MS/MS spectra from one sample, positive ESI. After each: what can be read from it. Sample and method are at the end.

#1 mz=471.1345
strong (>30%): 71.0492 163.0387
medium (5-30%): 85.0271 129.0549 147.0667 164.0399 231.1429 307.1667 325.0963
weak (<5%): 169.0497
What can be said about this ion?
Likely metal adduct ion. (p = 0.58). RT = 289 s

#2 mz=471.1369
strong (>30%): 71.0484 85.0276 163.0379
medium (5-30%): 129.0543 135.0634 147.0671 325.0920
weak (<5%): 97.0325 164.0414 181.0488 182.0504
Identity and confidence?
Likely metal adduct ion. (p = 0.58). RT = 291 s

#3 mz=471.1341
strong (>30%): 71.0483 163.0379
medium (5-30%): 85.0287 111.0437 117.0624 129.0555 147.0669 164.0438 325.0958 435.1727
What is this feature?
Likely metal adduct ion. (p = 0.58). RT = 335 s

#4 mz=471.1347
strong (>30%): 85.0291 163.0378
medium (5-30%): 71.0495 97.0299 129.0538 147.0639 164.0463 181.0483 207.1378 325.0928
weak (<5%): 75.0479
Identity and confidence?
Likely metal adduct ion. (p = 0.58). RT = 336 s

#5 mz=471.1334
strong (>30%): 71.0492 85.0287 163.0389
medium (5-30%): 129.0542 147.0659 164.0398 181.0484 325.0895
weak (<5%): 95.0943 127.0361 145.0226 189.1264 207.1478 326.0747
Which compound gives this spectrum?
Likely metal adduct ion. (p = 0.58). RT = 348 s

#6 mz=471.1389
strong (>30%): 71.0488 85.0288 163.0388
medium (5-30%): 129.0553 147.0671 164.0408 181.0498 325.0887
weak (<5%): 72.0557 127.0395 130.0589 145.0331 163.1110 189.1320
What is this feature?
Likely metal adduct ion. (p = 0.58). RT = 349 s

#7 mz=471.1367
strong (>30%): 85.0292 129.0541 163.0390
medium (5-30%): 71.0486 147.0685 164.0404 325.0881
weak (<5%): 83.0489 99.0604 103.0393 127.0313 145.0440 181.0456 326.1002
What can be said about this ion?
Likely metal adduct ion. (p = 0.58). RT = 354 s

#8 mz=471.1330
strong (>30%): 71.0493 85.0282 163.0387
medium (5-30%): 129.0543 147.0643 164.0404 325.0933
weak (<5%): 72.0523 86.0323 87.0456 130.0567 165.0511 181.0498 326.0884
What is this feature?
Likely metal adduct ion. (p = 0.58). RT = 355 s

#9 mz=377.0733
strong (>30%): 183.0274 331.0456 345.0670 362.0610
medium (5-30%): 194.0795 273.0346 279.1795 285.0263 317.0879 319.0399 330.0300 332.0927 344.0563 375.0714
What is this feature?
Likely metal adduct ion. A better scan would help confirm this. (p = 0.72). RT = 501 s

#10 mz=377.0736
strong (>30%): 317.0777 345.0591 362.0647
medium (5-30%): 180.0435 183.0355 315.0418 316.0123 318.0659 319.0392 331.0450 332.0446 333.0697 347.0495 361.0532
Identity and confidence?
Likely metal adduct ion. A better scan would help confirm this. (p = 0.72). RT = 501 s

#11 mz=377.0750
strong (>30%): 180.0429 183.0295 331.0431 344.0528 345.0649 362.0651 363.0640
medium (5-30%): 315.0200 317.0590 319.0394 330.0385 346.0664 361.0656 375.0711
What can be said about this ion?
Likely metal adduct ion. (p = 0.73). RT = 502 s

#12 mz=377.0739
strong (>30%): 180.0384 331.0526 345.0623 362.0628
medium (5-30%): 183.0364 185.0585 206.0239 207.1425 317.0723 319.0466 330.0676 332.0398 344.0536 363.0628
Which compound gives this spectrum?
Likely metal adduct ion. A better scan would help confirm this. (p = 0.72). RT = 502 s

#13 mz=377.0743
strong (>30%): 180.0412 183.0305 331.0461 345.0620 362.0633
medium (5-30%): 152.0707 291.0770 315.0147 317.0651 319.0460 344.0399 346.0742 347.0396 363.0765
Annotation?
Likely metal adduct ion. A better scan would help confirm this. (p = 0.72). RT = 503 s

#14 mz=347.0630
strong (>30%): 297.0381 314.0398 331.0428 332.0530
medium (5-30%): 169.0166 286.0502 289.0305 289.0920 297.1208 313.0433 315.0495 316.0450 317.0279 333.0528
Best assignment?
Likely metal adduct ion. A better scan would help confirm this. (p = 0.74). RT = 523 s

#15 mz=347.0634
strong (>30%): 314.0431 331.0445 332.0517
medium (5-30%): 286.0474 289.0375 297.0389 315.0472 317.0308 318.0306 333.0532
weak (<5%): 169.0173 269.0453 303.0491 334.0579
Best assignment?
Likely metal adduct ion. A better scan would help confirm this. (p = 0.73). RT = 524 s

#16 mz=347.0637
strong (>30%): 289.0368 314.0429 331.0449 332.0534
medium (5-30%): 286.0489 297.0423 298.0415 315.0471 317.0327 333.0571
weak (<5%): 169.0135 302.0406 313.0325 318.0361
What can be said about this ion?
Likely metal adduct ion. (p = 0.75). RT = 525 s

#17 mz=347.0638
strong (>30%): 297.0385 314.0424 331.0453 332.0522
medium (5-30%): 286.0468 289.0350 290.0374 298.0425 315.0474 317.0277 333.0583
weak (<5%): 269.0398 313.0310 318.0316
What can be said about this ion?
Likely metal adduct ion. (p = 0.75). RT = 525 s

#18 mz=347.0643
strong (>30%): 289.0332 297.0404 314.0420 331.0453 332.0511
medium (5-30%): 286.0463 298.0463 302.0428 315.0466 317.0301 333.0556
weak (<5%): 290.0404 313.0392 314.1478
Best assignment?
Likely metal adduct ion. A better scan would help confirm this. (p = 0.74). RT = 526 s

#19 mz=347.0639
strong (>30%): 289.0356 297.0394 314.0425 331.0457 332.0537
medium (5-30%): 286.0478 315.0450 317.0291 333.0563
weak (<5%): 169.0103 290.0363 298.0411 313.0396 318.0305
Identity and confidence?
Likely metal adduct ion. A better scan would help confirm this. (p = 0.74). RT = 526 s

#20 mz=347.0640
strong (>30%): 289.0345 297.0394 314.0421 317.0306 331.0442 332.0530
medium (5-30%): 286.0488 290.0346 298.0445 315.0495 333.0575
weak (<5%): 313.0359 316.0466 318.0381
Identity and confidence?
Likely metal adduct ion. (p = 0.75). RT = 526 s

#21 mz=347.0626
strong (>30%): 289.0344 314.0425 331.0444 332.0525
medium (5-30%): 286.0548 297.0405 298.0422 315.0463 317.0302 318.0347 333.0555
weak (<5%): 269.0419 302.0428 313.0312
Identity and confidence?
Likely metal adduct ion. A better scan would help confirm this. (p = 0.74). RT = 527 s

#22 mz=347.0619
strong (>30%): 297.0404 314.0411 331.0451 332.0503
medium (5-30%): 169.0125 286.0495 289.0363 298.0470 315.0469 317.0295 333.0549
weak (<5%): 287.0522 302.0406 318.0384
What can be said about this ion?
Likely metal adduct ion. A better scan would help confirm this. (p = 0.71). RT = 528 s

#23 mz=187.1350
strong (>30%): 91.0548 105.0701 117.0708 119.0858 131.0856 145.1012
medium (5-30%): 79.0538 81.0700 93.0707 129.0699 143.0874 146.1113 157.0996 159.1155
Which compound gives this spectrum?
Ion formula probably C10H19O3+. RT = 690 s

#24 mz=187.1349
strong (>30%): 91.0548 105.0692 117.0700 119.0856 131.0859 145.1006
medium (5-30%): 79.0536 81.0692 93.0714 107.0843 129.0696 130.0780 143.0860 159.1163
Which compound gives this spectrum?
Ion formula probably C10H19O3+. RT = 690 s

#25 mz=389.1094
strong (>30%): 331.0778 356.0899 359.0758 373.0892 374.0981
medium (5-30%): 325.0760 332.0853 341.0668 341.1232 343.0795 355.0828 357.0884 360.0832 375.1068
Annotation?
Reads as iron adduct ion (FeC15H27NO7+). (p = 0.69). RT = 792 s

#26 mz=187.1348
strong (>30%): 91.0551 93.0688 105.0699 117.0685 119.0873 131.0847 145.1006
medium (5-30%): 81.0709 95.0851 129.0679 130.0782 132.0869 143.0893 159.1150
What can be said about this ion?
Ion formula probably C10H19O3+. RT = 872 s

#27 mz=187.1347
strong (>30%): 91.0545 [C7H7+ loss of C3H12O3] 93.0715 [C7H9+ loss of C3H10O3] 105.0698 [C8H9+ loss of C2H10O3] 117.0685 [C9H9+ loss of CH10O3] 131.0855 145.1007
medium (5-30%): 81.0688 [C6H9+] 107.0856 [C8H11+ loss of C2H8O3] 119.0848 [C9H11+ loss of CH8O3] 129.0699 130.0773 132.0916 143.0859 159.1161
Annotation?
Ion formula probably C10H19O3+. (p = 0.86). RT = 873 s

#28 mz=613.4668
strong (>30%): 95.0842 [C7H11+] 109.0999 [C8H13+] 241.1836 261.2235 [C18H29O+] 333.2410 [C21H33O3+] 335.2591 [C21H35O3+] 337.2699 [C21H37O3+] 347.2556 595.4589 [C35H63O7+ loss of H2O] 596.4713 597.4908
medium (5-30%): 137.0820 [C5H13O4+] 336.2708 338.2708
Identity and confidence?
Ion formula probably C35H65O8+. (p = 0.58). RT = 1405 s.
Candidates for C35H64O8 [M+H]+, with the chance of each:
Annomuricin B, CCCCCCCCCCCCC(O)C1CCC(C(O)CCCC(O)C(O)CCCCCC(O)CC2=CC(C)OC2=O)O1, p=0.21
CCCCCCCCC(O)C(O)CCC(O)C1CCC(C(O)CCCCCCCCCCC(O)CC2=CC(C)OC2=O)O1, p=0.11
CCCCCCCCCCCCC(O)C1CCC(C(O)CCCCC(O)CCCCCC(O)CC2=CC(C)(O)OC2=O)O1, p=0.09
CCCCCCCCCCCCC(O)C1CCC(C(O)CCCC(O)CCCCCC(O)C(O)CC2=CC(C)OC2=O)O1, p=0.04
other, p=0.55

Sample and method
Species: Eremophila sturtii
Mass spectrometer: micrOTOF-Q II
This injection: material: leaf extract; phylogenetic clade: h; setting: eremean
Project: Plant tribe Myoporeae: 291 species and subspecies
